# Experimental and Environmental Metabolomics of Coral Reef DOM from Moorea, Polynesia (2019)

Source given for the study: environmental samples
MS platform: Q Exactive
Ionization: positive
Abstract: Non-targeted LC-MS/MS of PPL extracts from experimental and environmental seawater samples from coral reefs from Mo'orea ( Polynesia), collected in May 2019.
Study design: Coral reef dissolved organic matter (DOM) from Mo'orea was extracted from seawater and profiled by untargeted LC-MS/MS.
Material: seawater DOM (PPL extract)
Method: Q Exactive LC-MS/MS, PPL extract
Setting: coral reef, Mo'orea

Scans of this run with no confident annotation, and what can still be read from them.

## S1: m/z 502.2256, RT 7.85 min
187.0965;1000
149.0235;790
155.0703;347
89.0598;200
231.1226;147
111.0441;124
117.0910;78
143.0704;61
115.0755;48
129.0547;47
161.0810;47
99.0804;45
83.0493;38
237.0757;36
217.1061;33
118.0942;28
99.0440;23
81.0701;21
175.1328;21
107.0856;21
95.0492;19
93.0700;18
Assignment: Tentative composition C21H37NNaO11+. This ion alone may not settle the call. (p = 0.60).
Peak formulas, by exact mass: 89.0598 = C4H9O2+; 99.0804 = C6H11O+; 111.0441 = C6H7O2+; 115.0755 = C6H11O2+; 117.0910 = C6H13O2+; 129.0547 = C6H9O3+; 143.0704 = C7H11O3+; 149.0235 = C8H5O3+; 155.0703 = C8H11O3+; 161.0810 = C7H13O4+; 187.0965 = C9H15O4+; 231.1226 = C11H19O5+

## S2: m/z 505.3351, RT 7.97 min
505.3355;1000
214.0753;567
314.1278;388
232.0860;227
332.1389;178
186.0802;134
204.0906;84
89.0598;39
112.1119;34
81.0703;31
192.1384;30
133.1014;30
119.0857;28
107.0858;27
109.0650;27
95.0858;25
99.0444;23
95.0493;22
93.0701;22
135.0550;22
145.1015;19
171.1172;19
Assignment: Tentative composition C24H50NaO9+. This ion alone may not settle the call.

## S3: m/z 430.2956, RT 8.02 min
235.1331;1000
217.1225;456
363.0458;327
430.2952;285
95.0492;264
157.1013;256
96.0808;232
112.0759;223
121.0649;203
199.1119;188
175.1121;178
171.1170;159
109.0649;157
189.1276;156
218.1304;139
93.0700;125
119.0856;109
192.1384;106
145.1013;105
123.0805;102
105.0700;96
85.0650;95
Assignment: The ion is C26H40NO4+. A better scan would help confirm this. (p = 0.96).
Peak formulas, by exact mass: 85.0650 = C5H9O+; 93.0700 = C7H9+; 95.0492 = C6H7O+; 96.0808 = C6H10N+; 105.0700 = C8H9+; 109.0649 = C7H9O+; 112.0759 = C6H10NO+; 119.0856 = C9H11+; 121.0649 = C8H9O+; 123.0805 = C8H11O+; 145.1013 = C11H13+; 157.1013 = C12H13+; 171.1170 = C13H15+; 175.1121 = C12H15O+; 189.1276 = C13H17O+; 192.1384 = C12H18NO+; 199.1119 = C14H15O+; 217.1225 = C14H17O2+; 218.1304 = C14H18O2+•; 235.1331 = C14H19O3+ (C12H21NO lost); 430.2952 = C26H40NO4+ precursor

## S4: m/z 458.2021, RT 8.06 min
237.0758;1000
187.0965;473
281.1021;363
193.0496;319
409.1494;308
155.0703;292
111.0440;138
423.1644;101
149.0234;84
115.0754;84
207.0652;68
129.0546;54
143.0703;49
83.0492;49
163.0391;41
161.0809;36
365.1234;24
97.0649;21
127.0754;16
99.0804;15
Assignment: C21H32NO10+; most likely C21H28O10 as [M+NH4]+. No structure assigned. (p = 0.87).
Peak formulas, by exact mass: 83.0492 = C5H7O+; 111.0440 = C6H7O2+; 115.0754 = C6H11O2+; 129.0546 = C6H9O3+; 143.0703 = C7H11O3+; 149.0234 = C8H5O3+; 155.0703 = C8H11O3+; 163.0391 = C9H7O3+; 187.0965 = C9H15O4+; 193.0496 = C10H9O4+; 207.0652 = C11H11O4+; 237.0758 = C12H13O5+; 281.1021 = C14H17O6+ (C7H15NO4 lost); 409.1494 = C20H25O9+ (CH7NO lost); 423.1644 = C21H27O9+ (H2O + NH3 lost)

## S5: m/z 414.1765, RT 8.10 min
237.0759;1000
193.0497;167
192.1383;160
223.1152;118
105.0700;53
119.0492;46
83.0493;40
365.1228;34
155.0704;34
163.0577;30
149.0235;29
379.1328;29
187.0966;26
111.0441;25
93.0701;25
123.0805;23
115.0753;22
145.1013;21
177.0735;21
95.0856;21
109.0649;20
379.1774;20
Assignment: C19H28NO9+; most likely C19H24O9 as [M+NH4]+. No structure assigned. A better scan would help confirm this. (p = 0.88).
Peak formulas, by exact mass: 105.0700 = C8H9+; 119.0492 = C8H7O+; 192.1383 = C12H18NO+; 193.0497 = C10H9O4+; 237.0759 = C12H13O5+ (C7H15NO4 lost)

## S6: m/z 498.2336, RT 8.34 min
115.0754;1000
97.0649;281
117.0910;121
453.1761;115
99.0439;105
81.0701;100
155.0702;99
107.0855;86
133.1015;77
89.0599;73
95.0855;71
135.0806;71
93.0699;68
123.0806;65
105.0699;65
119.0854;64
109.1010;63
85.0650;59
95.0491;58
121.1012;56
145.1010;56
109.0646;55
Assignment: Tentative composition C24H36NO10+. (p = 0.75).
Peak formulas, by exact mass: 81.0701 = C6H9+; 85.0650 = C5H9O+; 89.0599 = C4H9O2+; 93.0699 = C7H9+; 95.0491 = C6H7O+; 95.0855 = C7H11+; 97.0649 = C6H9O+; 99.0439 = C5H7O2+; 105.0699 = C8H9+; 107.0855 = C8H11+; 109.0646 = C7H9O+; 109.1010 = C8H13+; 115.0754 = C6H11O2+; 117.0910 = C6H13O2+; 119.0854 = C9H11+; 121.1012 = C9H13+; 123.0806 = C8H11O+; 133.1015 = C10H13+; 135.0806 = C9H11O+; 145.1010 = C11H13+; 155.0702 = C8H11O3+; 453.1761 = C22H29O10+ (C2H7N lost)

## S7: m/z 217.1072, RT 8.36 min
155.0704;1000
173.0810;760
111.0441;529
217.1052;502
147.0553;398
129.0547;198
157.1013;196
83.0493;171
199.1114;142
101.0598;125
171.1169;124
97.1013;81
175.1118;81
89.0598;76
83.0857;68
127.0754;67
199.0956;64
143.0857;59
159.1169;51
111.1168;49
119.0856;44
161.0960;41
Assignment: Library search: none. Tentative formulas, best first: C10H17O5+, score 0.83. If right, neutral C10H16O5, [M+H]+. Assuming C10H17O5+: main product ions: 173.0810 C8H13O4+, 155.0704 C8H11O3+, 129.0547 C6H9O3+, 127.0754 C7H11O2+, 119.0856 C9H11+, 111.1168 C8H15+, 111.0441 C6H7O2+, 101.0598 C5H9O2+, 97.1013 C7H13+, 89.0598 C4H9O2+, 83.0857 C6H11+, 83.0493 C5H7O+.

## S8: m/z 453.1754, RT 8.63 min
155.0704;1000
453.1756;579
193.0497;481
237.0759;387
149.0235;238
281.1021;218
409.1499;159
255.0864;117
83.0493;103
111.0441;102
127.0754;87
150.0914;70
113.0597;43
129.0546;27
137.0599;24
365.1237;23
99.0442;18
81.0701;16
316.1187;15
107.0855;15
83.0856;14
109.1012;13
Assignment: Tentative composition C22H29O10+. (p = 0.81).
Peak formulas, by exact mass: 83.0493 = C5H7O+; 111.0441 = C6H7O2+; 113.0597 = C6H9O2+; 127.0754 = C7H11O2+; 149.0235 = C8H5O3+; 155.0704 = C8H11O3+; 193.0497 = C10H9O4+; 237.0759 = C12H13O5+; 255.0864 = C12H15O6+ (C10H14O4 lost); 281.1021 = C14H17O6+ (C8H12O4 lost); 409.1499 = C20H25O9+ (C2H4O lost); 453.1756 = C22H29O10+ precursor

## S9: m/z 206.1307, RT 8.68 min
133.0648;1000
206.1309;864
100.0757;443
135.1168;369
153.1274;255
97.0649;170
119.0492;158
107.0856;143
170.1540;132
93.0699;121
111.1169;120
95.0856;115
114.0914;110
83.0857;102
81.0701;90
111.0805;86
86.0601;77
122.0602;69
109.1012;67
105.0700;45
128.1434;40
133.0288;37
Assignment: [M+H]+ of C10H20ClNO; a weak lead is 10-chlorodecanamide, NC(=O)CCCCCCCCCCl or something close to it. (p = 0.50).
Peak formulas, by exact mass: 81.0701 = C6H9+ (C4H12ClNO lost); 83.0857 = C6H11+ (C4H10ClNO lost); 86.0601 = C4H8NO+ (C6H13Cl lost); 93.0699 = C7H9+ (C3H12ClNO lost); 95.0856 = C7H11+ (C3H10ClNO lost); 97.0649 = C6H9O+ (C4H12ClN lost); 100.0757 = C5H10NO+ (C5H11Cl lost); 107.0856 = C8H11+ (C2H10ClNO lost); 109.1012 = C8H13+ (C2H8ClNO lost); 111.0805 = C7H11O+ (C3H10ClN lost); 111.1169 = C8H15+ (C2H6ClNO lost); 114.0914 = C6H12NO+ (C4H9Cl lost); 128.1434 = C8H18N+ (C2H3ClO lost); 170.1540 = C10H20NO+ (HCl lost); 206.1309 = C10H21ClNO+ precursor
Ranked candidates for C10H20ClNO [M+H]+: 10-chlorodecanamide, NC(=O)CCCCCCCCCCl: 33%; something else: 67%

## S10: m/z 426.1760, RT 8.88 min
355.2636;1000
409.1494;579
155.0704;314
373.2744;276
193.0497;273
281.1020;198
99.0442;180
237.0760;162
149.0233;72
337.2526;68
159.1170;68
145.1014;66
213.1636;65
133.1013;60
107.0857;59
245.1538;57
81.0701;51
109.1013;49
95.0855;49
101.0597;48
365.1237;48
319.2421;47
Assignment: The ion is C20H28NO9+. (p = 0.92).
Peak formulas, by exact mass: 81.0701 = C6H9+; 95.0855 = C7H11+; 99.0442 = C5H7O2+; 101.0597 = C5H9O2+; 107.0857 = C8H11+; 109.1013 = C8H13+; 133.1013 = C10H13+; 145.1014 = C11H13+; 149.0233 = C8H5O3+; 155.0704 = C8H11O3+; 159.1170 = C12H15+; 193.0497 = C10H9O4+; 213.1636 = C16H21+; 237.0760 = C12H13O5+ (C8H15NO4 lost); 245.1538 = C16H21O2+ (C4H7NO7 lost); 281.1020 = C14H17O6+ (C6H11NO3 lost); 365.1237 = C18H21O8+ (C2H7NO lost); 409.1494 = C20H25O9+ (NH3 lost)

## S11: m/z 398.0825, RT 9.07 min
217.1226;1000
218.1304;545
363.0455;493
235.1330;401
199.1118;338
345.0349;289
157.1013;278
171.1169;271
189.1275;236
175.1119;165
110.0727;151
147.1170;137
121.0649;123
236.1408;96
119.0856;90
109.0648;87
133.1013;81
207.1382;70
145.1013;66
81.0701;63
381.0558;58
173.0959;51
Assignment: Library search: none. Tentative formulas, best first: C17H21NO6PS+, score 0.31; C18H21ClNO5S+, score 0.10. Mass differences fit H2O + NH3 to 363.0455. Small ions: 171.1169 C13H15+, 157.1013 C12H13+, 147.1170 C11H15+, 145.1013 C11H13+, 133.1013 C10H13+, 121.0649 C8H9O+, 119.0856 C9H11+, 109.0648 C7H9O+, 81.0701 C6H9+.

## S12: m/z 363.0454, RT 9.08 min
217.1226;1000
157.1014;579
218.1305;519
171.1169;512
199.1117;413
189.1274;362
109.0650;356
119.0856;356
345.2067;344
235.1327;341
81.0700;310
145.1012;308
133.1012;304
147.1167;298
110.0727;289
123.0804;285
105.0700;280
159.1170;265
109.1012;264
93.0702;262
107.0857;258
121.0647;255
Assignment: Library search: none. No formula scored well. Small ions: 159.1170 C12H15+, 157.1014 C12H13+, 147.1167 C11H15+, 145.1012 C11H13+, 133.1012 C10H13+, 123.0804 C8H11O+, 121.0647 C8H9O+, 119.0856 C9H11+, 109.1012 C8H13+, 109.0650 C7H9O+, 107.0857 C8H11+, 105.0700 C8H9+, 93.0702 C7H9+, 81.0700 C6H9+.

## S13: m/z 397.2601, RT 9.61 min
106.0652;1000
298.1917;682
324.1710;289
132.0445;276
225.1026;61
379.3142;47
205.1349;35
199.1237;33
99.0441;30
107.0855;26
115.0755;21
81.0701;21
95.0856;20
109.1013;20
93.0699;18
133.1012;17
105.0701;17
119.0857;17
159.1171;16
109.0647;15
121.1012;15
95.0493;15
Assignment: Tentatively CCCCNC(=O)Nc1ccc(Cc2ccc(NC(=O)NCCCC)cc2)cc1 (C23H32N4O2, [M+H]+). Likely class: Benzene and substituted derivatives. (p = 0.51).
Peak formulas, by exact mass: 106.0652 = C7H8N+; 132.0445 = C8H6NO+; 225.1026 = C14H13N2O+ (C9H20N2O lost); 298.1917 = C18H24N3O+ (C5H9NO lost); 324.1710 = C19H22N3O2+ (C4H11N lost)
Ranked candidates for C23H32N4O2 [M+H]+: CCCCNC(=O)Nc1ccc(Cc2ccc(NC(=O)NCCCC)cc2)cc1: 51%; CC(C)CNC(=O)Nc1ccc(Cc2ccc(NC(=O)NCC(C)C)cc2)cc1: 13%; something else: 36%

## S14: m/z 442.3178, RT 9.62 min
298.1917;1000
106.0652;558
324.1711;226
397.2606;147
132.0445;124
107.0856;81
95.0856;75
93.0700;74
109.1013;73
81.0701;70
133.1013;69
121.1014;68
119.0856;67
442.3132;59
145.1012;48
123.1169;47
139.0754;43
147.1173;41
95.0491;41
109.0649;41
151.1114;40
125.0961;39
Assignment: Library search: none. No formula scored well. Mass differences fit C2H7N to 397.2606. Small ions: 133.1013 C10H13+, 121.1014 C9H13+, 119.0856 C9H11+, 109.1013 C8H13+, 107.0856 C8H11+, 106.0652 C7H8N+, 95.0856 C7H11+, 93.0700 C7H9+, 81.0701 C6H9+.

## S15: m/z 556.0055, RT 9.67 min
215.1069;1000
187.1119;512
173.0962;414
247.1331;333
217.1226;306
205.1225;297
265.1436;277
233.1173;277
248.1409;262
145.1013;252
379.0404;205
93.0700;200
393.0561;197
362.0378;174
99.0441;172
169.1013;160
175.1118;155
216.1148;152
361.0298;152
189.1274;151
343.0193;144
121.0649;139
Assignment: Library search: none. No formula scored well. Small ions: 169.1013 C13H13+, 145.1013 C11H13+, 121.0649 C8H9O+, 99.0441 C5H7O2+, 93.0700 C7H9+.

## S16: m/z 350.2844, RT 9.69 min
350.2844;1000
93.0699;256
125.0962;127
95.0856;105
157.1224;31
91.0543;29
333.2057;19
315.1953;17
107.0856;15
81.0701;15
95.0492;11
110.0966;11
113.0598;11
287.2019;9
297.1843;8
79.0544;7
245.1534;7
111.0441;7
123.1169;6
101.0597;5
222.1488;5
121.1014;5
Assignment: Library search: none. No formula scored well. Small ions: 125.0962 C8H13O+, 107.0856 C8H11+, 95.0856 C7H11+, 93.0699 C7H9+, 91.0543 C7H7+, 81.0701 C6H9+.

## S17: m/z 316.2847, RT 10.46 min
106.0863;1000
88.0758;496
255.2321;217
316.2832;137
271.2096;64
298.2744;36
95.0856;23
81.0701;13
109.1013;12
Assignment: C18H38NO3+; most likely C18H37NO3 as [M+H]+. No structure assigned. (p = 1.00).
Peak formulas, by exact mass: 88.0758 = C4H10NO+; 106.0863 = C4H12NO2+; 255.2321 = C16H31O2+ (C2H7NO lost); 316.2832 = C18H38NO3+ precursor
Ranked candidates for C18H37NO3 [M+H]+: N,N-bis(2-hydroxyethyl)tetradecanamide, CCCCCCCCCCCCCC(=O)N(CCO)CCO: 30%; something else: 70%

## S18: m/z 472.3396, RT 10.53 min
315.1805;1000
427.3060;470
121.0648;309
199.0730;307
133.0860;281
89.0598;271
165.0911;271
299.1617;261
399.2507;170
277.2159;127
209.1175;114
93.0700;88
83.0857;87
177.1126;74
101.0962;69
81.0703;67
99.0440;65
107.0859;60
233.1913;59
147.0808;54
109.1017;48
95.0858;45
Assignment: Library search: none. No formula scored well. Small ions: 133.0860 C6H13O3+, 121.0648 C8H9O+, 107.0859 C8H11+, 101.0962 C6H13O+, 99.0440 C5H7O2+, 93.0700 C7H9+, 89.0598 C4H9O2+, 83.0857 C6H11+, 81.0703 C6H9+. Often a marker: 133.0860 (polyethylene glycol unit), 89.0598 (polyethylene glycol unit); isomers are possible.

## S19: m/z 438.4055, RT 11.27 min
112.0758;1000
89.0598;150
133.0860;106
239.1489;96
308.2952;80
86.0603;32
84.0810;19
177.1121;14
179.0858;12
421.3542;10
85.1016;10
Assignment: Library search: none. No formula scored well. Small ions: 133.0860 C6H13O3+, 112.0758 C6H10NO+, 89.0598 C4H9O2+.

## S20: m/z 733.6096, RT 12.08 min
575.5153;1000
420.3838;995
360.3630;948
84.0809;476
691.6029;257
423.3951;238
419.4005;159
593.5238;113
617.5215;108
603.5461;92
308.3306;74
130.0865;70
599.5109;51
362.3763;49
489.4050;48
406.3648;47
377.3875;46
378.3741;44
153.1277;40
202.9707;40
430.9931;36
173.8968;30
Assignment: Tentative composition C44H81N2O6+. (p = 0.51).
Peak formulas, by exact mass: 84.0809 = C5H10N+; 130.0865 = C6H12NO2+; 153.1277 = C10H17O+; 308.3306 = C21H42N+; 360.3630 = C25H46N+; 378.3741 = C25H48NO+; 419.4005 = C27H51N2O+; 420.3838 = C27H50NO2+; 423.3951 = C26H51N2O2+; 489.4050 = C30H53N2O3+; 575.5153 = C36H67N2O3+ (C8H14O3 lost); 593.5238 = C36H69N2O4+ (C8H12O2 lost); 603.5461 = C38H71N2O3+ (C6H10O3 lost)

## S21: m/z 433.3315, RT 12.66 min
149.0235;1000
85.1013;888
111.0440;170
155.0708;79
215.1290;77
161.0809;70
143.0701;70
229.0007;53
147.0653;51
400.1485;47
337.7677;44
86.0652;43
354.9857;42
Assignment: Tentative composition C27H45O4+. Likely class: Benzene and substituted derivatives. (p = 0.85).
Peak formulas, by exact mass: 85.1013 = C6H13+; 111.0440 = C6H7O2+; 143.0701 = C7H11O3+; 147.0653 = C6H11O4+; 149.0235 = C8H5O3+; 155.0708 = C8H11O3+; 161.0809 = C7H13O4+

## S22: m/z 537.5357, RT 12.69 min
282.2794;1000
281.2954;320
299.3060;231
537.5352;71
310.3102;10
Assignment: [M+H]+ of C34H68N2O2; probably N-[2-(hexadecanoylamino)ethyl]hexadecanamide, CCCCCCCCCCCCCCCC(=O)NCCNC(=O)CCCCCCCCCCCCCCC or a near isomer. Likely class: Fatty Acyls. (p = 0.73).
Peak formulas, by exact mass: 281.2954 = C18H37N2+; 282.2794 = C18H36NO+; 299.3060 = C18H39N2O+; 537.5352 = C34H69N2O2+ precursor
Ranked candidates for C34H68N2O2 [M+H]+: N-[2-(hexadecanoylamino)ethyl]hexadecanamide, CCCCCCCCCCCCCCCC(=O)NCCNC(=O)CCCCCCCCCCCCCCC: 73%; 2-hexyl-N-[2-(2-hexyldecanoylamino)ethyl]decanamide, CCCCCCCCC(CCCCCC)C(=O)NCCNC(=O)C(CCCCCC)CCCCCCCC: 4%; something else: 23%
